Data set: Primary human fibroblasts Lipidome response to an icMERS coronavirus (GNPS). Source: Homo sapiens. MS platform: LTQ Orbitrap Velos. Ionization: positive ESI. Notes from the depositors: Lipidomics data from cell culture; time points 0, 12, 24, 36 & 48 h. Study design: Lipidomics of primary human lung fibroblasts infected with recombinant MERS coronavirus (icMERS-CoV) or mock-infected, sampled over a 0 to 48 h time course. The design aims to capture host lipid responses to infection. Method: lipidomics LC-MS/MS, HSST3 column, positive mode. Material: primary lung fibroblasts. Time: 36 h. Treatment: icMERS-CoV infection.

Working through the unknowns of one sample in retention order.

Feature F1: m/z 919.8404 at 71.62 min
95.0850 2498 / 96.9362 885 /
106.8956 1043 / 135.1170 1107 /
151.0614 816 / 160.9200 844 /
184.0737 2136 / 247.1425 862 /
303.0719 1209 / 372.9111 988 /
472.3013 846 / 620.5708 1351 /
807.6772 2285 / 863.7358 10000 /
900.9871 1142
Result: Best ion formula, uncertain: C57H111N2O6+. This ion alone may not settle the call.

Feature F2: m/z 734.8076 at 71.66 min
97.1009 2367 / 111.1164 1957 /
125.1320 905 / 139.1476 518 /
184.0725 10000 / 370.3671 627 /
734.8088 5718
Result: Low-mass fragments fit 139.1476 C10H19+, 125.1320 C9H17+, 111.1164 C8H15+, 97.1009 C7H13+. Formula: undetermined. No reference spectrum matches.

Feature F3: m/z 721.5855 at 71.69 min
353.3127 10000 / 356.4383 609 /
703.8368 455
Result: Best ion formula, uncertain: C49H78NaO2+. A better scan would help confirm this. Some main peaks are unassigned, so the spectrum may be mixed.

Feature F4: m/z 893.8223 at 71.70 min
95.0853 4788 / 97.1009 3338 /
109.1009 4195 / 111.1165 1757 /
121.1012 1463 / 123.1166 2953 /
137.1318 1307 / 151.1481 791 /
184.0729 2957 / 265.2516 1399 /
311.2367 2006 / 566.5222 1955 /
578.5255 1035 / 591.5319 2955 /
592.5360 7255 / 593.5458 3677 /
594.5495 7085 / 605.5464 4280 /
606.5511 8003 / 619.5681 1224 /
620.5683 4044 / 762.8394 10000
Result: Best ion formula, uncertain: C55H109N2O6+. This ion alone may not settle the call. Estimated probability 0.77.
Annotated peaks: 95.0853 C7H11+; 97.1009 C7H13+; 109.1009 C8H13+; 111.1165 C8H15+; 121.1012 C9H13+; 123.1166 C9H15+; 137.1318 C10H17+; 151.1481 C11H19+; 265.2516 C18H33O+; 311.2367 C22H31O+; 593.5458 C38H73O4+; 619.5681 C40H75O4+; 762.8394 C52H108NO+

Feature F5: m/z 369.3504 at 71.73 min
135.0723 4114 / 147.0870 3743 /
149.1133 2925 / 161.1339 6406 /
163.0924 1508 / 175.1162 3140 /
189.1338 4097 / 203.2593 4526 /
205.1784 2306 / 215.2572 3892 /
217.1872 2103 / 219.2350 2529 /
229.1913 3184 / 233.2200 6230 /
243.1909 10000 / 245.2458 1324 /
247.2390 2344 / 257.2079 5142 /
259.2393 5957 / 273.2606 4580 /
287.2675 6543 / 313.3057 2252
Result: Ion formula C27H45+; adduct and structure open. A better scan would help confirm this. Some main peaks are unassigned, so the spectrum may be mixed.

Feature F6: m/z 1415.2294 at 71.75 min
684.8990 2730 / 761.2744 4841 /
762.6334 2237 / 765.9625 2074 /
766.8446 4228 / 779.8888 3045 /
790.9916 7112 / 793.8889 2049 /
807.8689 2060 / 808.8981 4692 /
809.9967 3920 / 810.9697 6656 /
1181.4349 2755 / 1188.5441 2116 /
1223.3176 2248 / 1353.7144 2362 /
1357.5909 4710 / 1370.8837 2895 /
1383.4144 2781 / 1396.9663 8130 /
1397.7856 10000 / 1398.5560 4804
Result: Best ion formula, uncertain: C98H160NO4+. This ion alone may not settle the call. Some main peaks are unassigned, so the spectrum may be mixed.

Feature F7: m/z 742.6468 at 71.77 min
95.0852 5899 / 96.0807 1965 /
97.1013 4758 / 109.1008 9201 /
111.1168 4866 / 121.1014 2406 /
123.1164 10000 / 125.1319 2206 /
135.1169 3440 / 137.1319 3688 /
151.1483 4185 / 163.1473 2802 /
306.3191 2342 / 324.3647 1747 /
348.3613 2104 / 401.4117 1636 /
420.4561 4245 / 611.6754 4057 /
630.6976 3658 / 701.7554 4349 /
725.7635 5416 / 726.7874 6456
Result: Best ion formula, uncertain: C51H84NO2+. Estimated probability 0.72.
Annotated peaks: 95.0852 C7H11+; 97.1013 C7H13+; 109.1008 C8H13+; 111.1168 C8H15+; 121.1014 C9H13+; 123.1164 C9H15+; 125.1319 C9H17+; 135.1169 C10H15+; 137.1319 C10H17+; 151.1483 C11H19+; 163.1473 C12H19+; 348.3613 C24H46N+; 401.4117 C29H53+; 420.4561 C29H58N+

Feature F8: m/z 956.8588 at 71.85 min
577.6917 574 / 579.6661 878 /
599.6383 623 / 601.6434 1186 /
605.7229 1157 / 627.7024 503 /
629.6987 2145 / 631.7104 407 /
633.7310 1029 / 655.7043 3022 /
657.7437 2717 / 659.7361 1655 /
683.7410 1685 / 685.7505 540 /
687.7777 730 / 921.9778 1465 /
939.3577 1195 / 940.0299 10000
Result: Best ion formula, uncertain: C61H114NO6+.

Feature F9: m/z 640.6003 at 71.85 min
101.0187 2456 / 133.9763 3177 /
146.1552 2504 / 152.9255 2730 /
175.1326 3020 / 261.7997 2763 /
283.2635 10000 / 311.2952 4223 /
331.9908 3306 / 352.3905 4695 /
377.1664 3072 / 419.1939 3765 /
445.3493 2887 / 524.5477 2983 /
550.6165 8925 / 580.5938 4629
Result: Best ion formula, uncertain: C43H78NO2+. A better scan would help confirm this.

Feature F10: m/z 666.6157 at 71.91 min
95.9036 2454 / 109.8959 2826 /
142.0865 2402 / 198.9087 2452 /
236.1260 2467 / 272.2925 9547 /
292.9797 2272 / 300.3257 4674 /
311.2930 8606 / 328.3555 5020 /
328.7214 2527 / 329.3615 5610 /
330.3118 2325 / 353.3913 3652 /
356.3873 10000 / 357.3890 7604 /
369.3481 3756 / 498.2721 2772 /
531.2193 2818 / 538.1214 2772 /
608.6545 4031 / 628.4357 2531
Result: Best ion formula, uncertain: C45H80NO2+.

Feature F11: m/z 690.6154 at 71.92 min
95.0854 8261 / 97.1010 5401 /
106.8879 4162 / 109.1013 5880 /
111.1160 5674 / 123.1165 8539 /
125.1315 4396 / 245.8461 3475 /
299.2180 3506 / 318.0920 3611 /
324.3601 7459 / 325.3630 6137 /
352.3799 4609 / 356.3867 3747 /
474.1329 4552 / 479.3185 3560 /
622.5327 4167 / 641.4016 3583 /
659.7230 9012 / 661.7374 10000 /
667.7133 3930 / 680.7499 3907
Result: Best ion formula, uncertain: C47H80NO2+. A better scan would help confirm this.

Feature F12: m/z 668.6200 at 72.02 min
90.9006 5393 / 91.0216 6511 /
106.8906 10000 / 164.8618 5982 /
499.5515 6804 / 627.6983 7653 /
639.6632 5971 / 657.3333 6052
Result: Best ion formula, uncertain: C41H82NO5+. A better scan would help confirm this.

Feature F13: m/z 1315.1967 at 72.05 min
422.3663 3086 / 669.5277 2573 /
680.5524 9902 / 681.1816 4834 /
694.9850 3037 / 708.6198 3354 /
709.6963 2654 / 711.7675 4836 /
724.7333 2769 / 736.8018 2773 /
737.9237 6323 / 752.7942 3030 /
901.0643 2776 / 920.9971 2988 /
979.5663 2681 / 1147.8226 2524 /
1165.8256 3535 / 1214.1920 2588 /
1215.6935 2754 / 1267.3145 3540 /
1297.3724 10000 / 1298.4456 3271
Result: Best ion formula, uncertain: C90H156NO4+. This ion alone may not settle the call. Some main peaks are unassigned, so the spectrum may be mixed.

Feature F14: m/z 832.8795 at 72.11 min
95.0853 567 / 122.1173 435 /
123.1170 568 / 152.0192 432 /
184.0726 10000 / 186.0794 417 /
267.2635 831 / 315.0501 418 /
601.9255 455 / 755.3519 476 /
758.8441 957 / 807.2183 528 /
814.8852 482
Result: Low-mass fragments fit 123.1170 C9H15+, 95.0853 C7H11+. Formula: undetermined. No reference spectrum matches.

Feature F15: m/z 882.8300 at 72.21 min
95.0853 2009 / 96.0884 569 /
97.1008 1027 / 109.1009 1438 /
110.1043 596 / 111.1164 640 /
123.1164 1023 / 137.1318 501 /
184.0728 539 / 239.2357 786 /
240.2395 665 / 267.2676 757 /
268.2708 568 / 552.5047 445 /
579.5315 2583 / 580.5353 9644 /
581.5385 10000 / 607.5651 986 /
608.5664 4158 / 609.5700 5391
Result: Low-mass fragments fit 123.1164 C9H15+, 111.1164 C8H15+, 109.1009 C8H13+, 97.1008 C7H13+, 95.0853 C7H11+. Formula: undetermined. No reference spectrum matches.

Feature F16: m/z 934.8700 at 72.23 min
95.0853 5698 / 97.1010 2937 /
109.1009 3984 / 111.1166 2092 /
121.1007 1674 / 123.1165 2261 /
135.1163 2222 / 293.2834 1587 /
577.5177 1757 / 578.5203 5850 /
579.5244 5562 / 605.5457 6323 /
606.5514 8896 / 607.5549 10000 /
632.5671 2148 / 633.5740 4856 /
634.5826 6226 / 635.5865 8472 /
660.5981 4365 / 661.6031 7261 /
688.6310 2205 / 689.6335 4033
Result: Low-mass fragments fit 135.1163 C10H15+, 123.1165 C9H15+, 121.1007 C9H13+, 111.1166 C8H15+, 109.1009 C8H13+, 97.1010 C7H13+, 95.0853 C7H11+. Formula: undetermined. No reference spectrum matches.

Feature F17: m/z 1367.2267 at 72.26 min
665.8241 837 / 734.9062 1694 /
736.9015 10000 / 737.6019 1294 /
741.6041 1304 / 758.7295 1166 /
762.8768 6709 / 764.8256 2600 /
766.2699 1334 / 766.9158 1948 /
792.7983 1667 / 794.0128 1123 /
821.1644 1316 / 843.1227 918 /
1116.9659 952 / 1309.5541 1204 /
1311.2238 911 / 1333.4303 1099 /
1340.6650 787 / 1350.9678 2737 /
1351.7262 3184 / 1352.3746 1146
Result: Best ion formula, uncertain: C94H160NO4+. This ion alone may not settle the call. Some main peaks are unassigned, so the spectrum may be mixed.

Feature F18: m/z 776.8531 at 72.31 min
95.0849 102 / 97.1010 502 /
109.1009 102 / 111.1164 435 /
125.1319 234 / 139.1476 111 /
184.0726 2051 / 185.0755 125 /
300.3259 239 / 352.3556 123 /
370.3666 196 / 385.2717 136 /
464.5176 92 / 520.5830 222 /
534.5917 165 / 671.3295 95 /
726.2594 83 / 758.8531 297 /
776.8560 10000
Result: Low-mass fragments fit 139.1476 C10H19+, 125.1319 C9H17+, 111.1164 C8H15+, 97.1010 C7H13+. Formula: undetermined. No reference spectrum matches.

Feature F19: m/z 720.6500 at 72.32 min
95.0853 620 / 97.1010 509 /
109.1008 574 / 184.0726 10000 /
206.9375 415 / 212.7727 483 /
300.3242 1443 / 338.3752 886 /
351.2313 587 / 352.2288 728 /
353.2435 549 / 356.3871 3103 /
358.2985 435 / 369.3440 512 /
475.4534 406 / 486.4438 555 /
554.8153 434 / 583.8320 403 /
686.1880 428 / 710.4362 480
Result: Low-mass fragments fit 109.1008 C8H13+, 97.1010 C7H13+, 95.0853 C7H11+. Formula: undetermined. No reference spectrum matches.

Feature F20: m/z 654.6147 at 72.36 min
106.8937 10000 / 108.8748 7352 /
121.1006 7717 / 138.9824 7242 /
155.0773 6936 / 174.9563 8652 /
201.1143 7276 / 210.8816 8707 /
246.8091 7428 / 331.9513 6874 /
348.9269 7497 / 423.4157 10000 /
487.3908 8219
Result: Best ion formula, uncertain: C44H80NO2+. A better scan would help confirm this.

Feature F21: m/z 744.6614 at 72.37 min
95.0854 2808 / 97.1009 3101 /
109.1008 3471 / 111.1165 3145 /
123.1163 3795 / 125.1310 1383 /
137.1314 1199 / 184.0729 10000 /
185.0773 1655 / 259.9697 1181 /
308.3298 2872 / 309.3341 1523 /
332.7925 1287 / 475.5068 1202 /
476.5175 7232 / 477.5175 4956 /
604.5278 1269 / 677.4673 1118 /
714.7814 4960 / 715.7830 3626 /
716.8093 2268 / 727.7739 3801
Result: Low-mass fragments fit 125.1310 C9H17+, 111.1165 C8H15+, 109.1008 C8H13+, 97.1009 C7H13+, 95.0854 C7H11+. Formula: undetermined. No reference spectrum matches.

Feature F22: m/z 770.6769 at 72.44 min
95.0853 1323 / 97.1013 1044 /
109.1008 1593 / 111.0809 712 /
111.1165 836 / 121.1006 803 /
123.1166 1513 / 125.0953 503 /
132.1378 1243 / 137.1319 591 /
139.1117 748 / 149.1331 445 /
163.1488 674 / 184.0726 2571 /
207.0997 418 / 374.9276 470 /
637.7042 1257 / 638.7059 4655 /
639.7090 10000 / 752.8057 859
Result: Low-mass fragments fit 163.1488 C12H19+, 137.1319 C10H17+, 132.1378 C7H18NO+, 123.1166 C9H15+, 111.1165 C8H15+, 109.1008 C8H13+, 97.1013 C7H13+, 95.0853 C7H11+. Formula: undetermined. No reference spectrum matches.
